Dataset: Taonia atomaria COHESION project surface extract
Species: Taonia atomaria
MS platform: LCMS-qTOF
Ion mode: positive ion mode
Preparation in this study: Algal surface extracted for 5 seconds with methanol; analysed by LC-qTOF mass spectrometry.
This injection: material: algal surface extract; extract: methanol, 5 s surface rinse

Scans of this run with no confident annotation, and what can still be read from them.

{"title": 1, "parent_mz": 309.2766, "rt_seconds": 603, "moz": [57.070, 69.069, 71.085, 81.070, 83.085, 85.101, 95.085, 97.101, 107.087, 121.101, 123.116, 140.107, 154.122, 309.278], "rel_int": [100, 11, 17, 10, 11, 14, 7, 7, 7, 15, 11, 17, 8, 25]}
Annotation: Likely formula C20H36O2 ([M+H]+, ion C20H37O2+).
Peak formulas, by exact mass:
- 57.070 = C4H9+
- 69.069 = C5H9+
- 71.085 = C5H11+
- 81.070 = C6H9+
- 83.085 = C6H11+
- 85.101 = C6H13+
- 95.085 = C7H11+
- 97.101 = C7H13+
- 121.101 = C9H13+ (C11H24O2 lost)
- 123.116 = C9H15+ (C11H22O2 lost)
- 309.278 = C20H37O2+ precursor

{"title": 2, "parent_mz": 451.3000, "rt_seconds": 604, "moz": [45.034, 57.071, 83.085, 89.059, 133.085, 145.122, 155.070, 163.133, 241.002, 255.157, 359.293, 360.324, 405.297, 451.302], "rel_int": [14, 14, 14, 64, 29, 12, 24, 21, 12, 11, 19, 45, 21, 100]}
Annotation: Likely formula C24H44O6 ([M+Na]+, ion C24H44NaO6+). A better scan would help confirm this.
Peak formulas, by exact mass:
- 45.034 = C2H5O+
- 57.071 = C4H9+
- 83.085 = C6H11+
- 145.122 = C8H17O2+
- 155.070 = C8H11O3+
- 163.133 = C8H19O3+
- 255.157 = C12H24NaO4+ (C12H20O2 lost)
- 405.297 = C23H42NaO4+ (CH2O2 lost)
- 451.302 = C24H44NaO6+ precursor

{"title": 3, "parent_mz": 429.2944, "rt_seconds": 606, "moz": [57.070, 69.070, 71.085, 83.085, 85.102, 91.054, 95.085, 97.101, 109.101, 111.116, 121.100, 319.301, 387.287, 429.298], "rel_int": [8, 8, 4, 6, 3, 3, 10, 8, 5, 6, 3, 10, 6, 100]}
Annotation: Likely formula C25H42O4 ([M+Na]+, ion C25H42NaO4+). This ion alone may not settle the call.
Peak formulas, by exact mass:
- 57.070 = C4H9+
- 69.070 = C5H9+
- 71.085 = C5H11+
- 83.085 = C6H11+
- 85.102 = C6H13+
- 91.054 = C7H7+
- 95.085 = C7H11+
- 97.101 = C7H13+
- 109.101 = C8H13+
- 111.116 = C8H15+
- 319.301 = C22H39O+ (C3H3NaO3 lost)
- 387.287 = C23H40NaO3+ (C2H2O lost)
- 429.298 = C25H42NaO4+ precursor

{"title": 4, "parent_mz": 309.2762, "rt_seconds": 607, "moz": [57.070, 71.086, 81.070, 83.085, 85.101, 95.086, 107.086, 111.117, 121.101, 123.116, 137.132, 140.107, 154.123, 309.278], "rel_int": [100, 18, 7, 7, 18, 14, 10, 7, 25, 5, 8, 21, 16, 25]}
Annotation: Likely formula C20H36O2 ([M+H]+, ion C20H37O2+).
Peak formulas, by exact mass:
- 57.070 = C4H9+
- 71.086 = C5H11+
- 81.070 = C6H9+
- 83.085 = C6H11+
- 85.101 = C6H13+
- 95.086 = C7H11+
- 107.086 = C8H11+
- 111.117 = C8H15+ (C12H22O2 lost)
- 121.101 = C9H13+ (C11H24O2 lost)
- 123.116 = C9H15+ (C11H22O2 lost)
- 137.132 = C10H17+ (C10H20O2 lost)
- 309.278 = C20H37O2+ precursor

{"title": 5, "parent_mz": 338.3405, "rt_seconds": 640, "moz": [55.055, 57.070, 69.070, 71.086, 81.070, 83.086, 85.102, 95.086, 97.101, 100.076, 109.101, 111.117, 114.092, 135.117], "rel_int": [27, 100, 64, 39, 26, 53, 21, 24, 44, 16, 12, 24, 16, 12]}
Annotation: Likely the lipid FA 22:1 amide (C22H43NO, [M+H]+). A better scan would help confirm this.
Peak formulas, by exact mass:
- 55.055 = C4H7+
- 57.070 = C4H9+
- 69.070 = C5H9+
- 71.086 = C5H11+
- 81.070 = C6H9+
- 83.086 = C6H11+
- 85.102 = C6H13+
- 95.086 = C7H11+
- 97.101 = C7H13+
- 100.076 = C5H10NO+
- 109.101 = C8H13+
- 111.117 = C8H15+
- 114.092 = C6H12NO+
- 135.117 = C10H15+

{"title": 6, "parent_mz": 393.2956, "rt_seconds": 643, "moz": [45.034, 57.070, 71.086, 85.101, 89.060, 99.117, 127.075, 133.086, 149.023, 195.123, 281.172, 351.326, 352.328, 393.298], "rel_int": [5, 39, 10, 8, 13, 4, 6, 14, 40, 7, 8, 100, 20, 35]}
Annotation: Tentative composition C22H42NaO4+.

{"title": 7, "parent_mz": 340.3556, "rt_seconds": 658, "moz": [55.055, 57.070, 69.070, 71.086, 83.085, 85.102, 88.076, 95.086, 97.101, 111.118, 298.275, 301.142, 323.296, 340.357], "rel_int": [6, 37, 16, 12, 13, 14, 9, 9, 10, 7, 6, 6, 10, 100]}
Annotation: Tentative composition C22H46NO+. The call may need more than this one scan.
Ranked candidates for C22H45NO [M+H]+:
- Docosanamide, CCCCCCCCCCCCCCCCCCCCCC(N)=O: 0.23
- 4-octadecylmorpholine, CCCCCCCCCCCCCCCCCCN1CCOCC1: 0.04
- other: 0.73
Peak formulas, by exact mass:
- 55.055 = C4H7+
- 57.070 = C4H9+
- 69.070 = C5H9+
- 71.086 = C5H11+
- 83.085 = C6H11+
- 85.102 = C6H13+
- 88.076 = C4H10NO+
- 95.086 = C7H11+
- 97.101 = C7H13+
- 111.118 = C8H15+
- 340.357 = C22H46NO+ precursor

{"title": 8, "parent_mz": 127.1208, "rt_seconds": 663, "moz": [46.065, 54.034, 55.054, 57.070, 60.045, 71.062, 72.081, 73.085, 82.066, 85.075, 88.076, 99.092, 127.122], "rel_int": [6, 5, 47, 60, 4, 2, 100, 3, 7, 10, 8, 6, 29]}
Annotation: Low-mass fragments fit 85.075 C4H9N2+, 46.065 C2H8N+.

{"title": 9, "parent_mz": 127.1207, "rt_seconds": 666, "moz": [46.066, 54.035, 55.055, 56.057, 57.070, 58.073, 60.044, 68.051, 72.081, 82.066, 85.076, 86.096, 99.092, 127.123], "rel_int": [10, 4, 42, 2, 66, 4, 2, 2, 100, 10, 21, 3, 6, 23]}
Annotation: Low-mass fragments fit 46.066 C2H8N+.

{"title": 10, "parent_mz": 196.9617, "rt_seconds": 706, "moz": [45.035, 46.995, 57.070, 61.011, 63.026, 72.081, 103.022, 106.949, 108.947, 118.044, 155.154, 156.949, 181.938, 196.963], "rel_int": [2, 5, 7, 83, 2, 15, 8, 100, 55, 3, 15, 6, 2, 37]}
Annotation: Tentative composition C5H10BrOS+.
Ranked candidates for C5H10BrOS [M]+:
- C[S+](C)CC(=O)CBr (in silico): 0.05
- CC(Br)C(=O)[S+](C)C (in silico): 0.04
- CC(=O)C(Br)[S+](C)C (in silico): 0.03
- other: 0.88
Peak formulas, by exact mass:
- 46.995 = CH3S+ (C4H7BrO lost)
- 57.070 = C4H9+ (CHBrOS lost)
- 61.011 = C2H5S+ (C3H5BrO lost)
- 103.022 = C4H7OS+ (CH3Br lost)
- 106.949 = C2H4Br+ (C3H6OS lost)
- 196.963 = C5H10BrOS+ precursor

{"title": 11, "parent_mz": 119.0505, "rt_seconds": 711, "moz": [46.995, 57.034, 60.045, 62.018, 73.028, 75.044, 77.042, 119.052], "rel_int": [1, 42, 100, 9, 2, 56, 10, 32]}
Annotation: Unknown.

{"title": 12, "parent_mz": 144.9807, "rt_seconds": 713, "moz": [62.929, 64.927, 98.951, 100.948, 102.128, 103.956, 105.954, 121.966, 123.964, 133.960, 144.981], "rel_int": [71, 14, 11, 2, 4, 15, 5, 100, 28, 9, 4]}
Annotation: Likely inorganic or metal-containing ion.

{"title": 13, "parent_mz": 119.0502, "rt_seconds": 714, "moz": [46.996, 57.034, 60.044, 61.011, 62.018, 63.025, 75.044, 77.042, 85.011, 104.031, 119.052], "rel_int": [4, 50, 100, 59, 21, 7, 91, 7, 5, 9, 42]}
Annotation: Likely formula C5H10OS ([M+H]+, ion C5H11OS+). Much of the strong signal is not assigned to this ion.

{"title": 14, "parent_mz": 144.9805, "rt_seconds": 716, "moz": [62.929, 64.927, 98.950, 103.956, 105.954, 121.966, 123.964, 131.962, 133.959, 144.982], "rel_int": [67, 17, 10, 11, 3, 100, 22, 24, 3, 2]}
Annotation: Likely inorganic or metal-containing ion.

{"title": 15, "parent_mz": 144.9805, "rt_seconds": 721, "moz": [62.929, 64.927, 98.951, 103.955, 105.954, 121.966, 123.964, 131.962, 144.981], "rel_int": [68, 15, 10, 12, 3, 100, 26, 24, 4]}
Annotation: Likely inorganic or metal-containing ion.

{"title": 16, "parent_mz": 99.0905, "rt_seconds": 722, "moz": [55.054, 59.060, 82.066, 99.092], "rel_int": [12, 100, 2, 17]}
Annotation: Likely formula C5H10N2 ([M+H]+, ion C5H11N2+).
Ranked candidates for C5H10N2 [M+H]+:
- 1-but-3-ynyl-1-methylhydrazine, C#CCCN(C)N: 0.15
- other: 0.85
Peak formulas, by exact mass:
- 55.054 = C4H7+ (CH4N2 lost)
- 59.060 = C2H7N2+ (C3H4 lost)
- 99.092 = C5H11N2+ precursor

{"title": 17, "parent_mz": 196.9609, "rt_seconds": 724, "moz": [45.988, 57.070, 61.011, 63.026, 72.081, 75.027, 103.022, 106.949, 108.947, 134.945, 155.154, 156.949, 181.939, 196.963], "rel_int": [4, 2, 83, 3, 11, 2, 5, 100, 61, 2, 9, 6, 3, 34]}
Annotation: Tentative composition C5H10BrOS+.
Ranked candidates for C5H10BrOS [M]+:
- C[S+](C)CC(=O)CBr (in silico): 0.05
- CC(Br)C(=O)[S+](C)C (in silico): 0.04
- CC(=O)C(Br)[S+](C)C (in silico): 0.03
- other: 0.88
Peak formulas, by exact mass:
- 61.011 = C2H5S+ (C3H5BrO lost)
- 106.949 = C2H4Br+ (C3H6OS lost)
- 196.963 = C5H10BrOS+ precursor

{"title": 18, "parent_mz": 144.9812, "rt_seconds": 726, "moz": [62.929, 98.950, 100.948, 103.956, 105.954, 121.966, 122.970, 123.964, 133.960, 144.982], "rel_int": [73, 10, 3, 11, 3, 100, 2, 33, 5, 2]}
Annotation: Likely inorganic or metal-containing ion.

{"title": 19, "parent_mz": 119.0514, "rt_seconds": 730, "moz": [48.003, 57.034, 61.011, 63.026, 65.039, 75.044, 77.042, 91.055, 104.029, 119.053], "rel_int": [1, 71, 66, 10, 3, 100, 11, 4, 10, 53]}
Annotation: The ion is C5H11OS+. Class: Organooxygen compounds.
Peak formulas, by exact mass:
- 57.034 = C3H5O+ (C2H6S lost)
- 61.011 = C2H5S+ (C3H6O lost)
- 63.026 = C2H7S+ (C3H4O lost)
- 77.042 = C3H9S+ (C2H2O lost)
- 119.053 = C5H11OS+ precursor

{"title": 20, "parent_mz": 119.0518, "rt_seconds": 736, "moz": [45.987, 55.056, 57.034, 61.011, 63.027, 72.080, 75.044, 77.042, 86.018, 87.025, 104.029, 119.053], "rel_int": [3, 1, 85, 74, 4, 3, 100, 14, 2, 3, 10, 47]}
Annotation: The ion is C5H11OS+.
Peak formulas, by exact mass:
- 57.034 = C3H5O+ (C2H6S lost)
- 61.011 = C2H5S+ (C3H6O lost)
- 77.042 = C3H9S+ (C2H2O lost)
- 119.053 = C5H11OS+ precursor

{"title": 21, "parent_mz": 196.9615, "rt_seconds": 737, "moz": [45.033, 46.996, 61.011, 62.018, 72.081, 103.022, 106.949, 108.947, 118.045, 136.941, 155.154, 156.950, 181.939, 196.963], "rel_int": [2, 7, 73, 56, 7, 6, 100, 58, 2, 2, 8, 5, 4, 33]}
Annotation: Tentative composition C5H10BrOS+.
Ranked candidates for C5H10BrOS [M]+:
- C[S+](C)CC(=O)CBr (in silico): 0.05
- CC(Br)C(=O)[S+](C)C (in silico): 0.04
- CC(=O)C(Br)[S+](C)C (in silico): 0.03
- other: 0.88
Peak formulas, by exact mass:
- 46.996 = CH3S+ (C4H7BrO lost)
- 61.011 = C2H5S+ (C3H5BrO lost)
- 103.022 = C4H7OS+ (CH3Br lost)
- 106.949 = C2H4Br+ (C3H6OS lost)
- 196.963 = C5H10BrOS+ precursor

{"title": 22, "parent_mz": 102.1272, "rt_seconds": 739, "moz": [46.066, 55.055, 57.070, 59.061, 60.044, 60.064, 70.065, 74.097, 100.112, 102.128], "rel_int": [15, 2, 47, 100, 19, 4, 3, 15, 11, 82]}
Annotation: Likely formula C6H15N ([M+H]+, ion C6H16N+).

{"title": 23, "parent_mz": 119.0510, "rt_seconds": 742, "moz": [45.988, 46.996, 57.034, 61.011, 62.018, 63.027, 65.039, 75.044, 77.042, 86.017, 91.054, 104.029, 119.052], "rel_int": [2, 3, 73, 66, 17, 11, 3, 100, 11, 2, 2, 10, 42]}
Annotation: The ion is C5H11OS+.
Peak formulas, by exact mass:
- 57.034 = C3H5O+ (C2H6S lost)
- 61.011 = C2H5S+ (C3H6O lost)
- 63.027 = C2H7S+ (C3H4O lost)
- 77.042 = C3H9S+ (C2H2O lost)
- 119.052 = C5H11OS+ precursor

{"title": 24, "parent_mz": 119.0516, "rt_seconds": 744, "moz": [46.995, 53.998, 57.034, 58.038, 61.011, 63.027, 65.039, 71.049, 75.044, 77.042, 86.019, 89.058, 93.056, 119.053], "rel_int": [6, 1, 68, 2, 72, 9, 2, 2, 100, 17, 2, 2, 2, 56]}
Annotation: The ion is C5H11OS+.
Peak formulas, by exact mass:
- 46.995 = CH3S+ (C4H8O lost)
- 57.034 = C3H5O+ (C2H6S lost)
- 61.011 = C2H5S+ (C3H6O lost)
- 63.027 = C2H7S+ (C3H4O lost)
- 77.042 = C3H9S+ (C2H2O lost)
- 119.053 = C5H11OS+ precursor

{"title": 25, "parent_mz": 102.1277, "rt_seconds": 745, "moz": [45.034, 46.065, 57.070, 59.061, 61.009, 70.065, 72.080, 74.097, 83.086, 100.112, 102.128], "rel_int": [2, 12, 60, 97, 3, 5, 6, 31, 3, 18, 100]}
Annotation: Likely formula C6H15N ([M+H]+, ion C6H16N+).

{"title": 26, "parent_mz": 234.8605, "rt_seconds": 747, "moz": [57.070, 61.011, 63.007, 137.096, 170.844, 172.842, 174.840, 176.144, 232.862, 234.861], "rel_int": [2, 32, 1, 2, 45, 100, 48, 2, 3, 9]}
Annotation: Likely inorganic or metal-containing ion.

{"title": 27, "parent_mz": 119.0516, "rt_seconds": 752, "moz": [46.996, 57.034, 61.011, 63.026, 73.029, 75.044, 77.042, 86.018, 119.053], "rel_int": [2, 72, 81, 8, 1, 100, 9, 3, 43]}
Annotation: The ion is C5H11OS+.
Peak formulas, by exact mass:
- 57.034 = C3H5O+ (C2H6S lost)
- 61.011 = C2H5S+ (C3H6O lost)
- 63.026 = C2H7S+ (C3H4O lost)
- 77.042 = C3H9S+ (C2H2O lost)
- 119.053 = C5H11OS+ precursor

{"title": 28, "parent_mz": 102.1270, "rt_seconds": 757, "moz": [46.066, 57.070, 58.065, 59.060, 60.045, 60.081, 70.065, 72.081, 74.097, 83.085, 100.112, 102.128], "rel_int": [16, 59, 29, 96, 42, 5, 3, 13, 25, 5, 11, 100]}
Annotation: Likely formula C6H15N ([M+H]+, ion C6H16N+).

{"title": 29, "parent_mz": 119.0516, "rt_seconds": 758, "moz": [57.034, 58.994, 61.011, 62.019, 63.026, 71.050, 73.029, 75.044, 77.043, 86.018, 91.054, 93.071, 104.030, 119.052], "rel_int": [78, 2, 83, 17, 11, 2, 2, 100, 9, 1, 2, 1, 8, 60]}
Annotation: The ion is C5H11OS+.
Peak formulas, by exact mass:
- 57.034 = C3H5O+ (C2H6S lost)
- 61.011 = C2H5S+ (C3H6O lost)
- 63.026 = C2H7S+ (C3H4O lost)
- 77.043 = C3H9S+ (C2H2O lost)
- 119.052 = C5H11OS+ precursor
